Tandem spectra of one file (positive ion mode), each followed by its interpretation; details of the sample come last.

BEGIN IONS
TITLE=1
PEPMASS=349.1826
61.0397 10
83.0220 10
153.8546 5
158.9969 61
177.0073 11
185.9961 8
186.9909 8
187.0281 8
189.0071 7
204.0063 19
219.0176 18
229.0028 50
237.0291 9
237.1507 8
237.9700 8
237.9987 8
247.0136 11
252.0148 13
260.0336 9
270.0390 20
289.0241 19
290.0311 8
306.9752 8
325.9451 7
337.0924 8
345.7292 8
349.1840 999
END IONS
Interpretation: Ion formula probably C14H30NaO8+. This ion alone may not settle the call. Collision energy 20.

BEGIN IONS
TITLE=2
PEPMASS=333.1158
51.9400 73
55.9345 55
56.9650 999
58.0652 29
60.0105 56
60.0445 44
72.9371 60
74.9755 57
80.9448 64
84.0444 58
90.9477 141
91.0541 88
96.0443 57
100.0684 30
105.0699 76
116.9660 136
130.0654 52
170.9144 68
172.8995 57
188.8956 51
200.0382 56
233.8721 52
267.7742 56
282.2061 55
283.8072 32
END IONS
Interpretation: By mass alone: 130.0654 C9H8N+, 105.0699 C8H9+, 96.0443 C5H6NO+, 91.0541 C7H7+, 84.0444 C4H6NO+. Collision energy 80.

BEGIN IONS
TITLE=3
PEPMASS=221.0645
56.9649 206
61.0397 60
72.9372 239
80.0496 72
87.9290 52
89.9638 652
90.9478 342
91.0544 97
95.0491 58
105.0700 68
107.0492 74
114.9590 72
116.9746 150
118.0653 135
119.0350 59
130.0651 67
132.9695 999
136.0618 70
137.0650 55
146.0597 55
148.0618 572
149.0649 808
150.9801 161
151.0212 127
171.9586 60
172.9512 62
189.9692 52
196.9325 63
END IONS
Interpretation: By mass alone: 148.0618 C6H6N5+, 107.0492 C7H7O+, 105.0700 C8H9+, 95.0491 C6H7O+, 91.0544 C7H7+. Collision energy 50.

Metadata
Source given for the study: Homo sapiens
Data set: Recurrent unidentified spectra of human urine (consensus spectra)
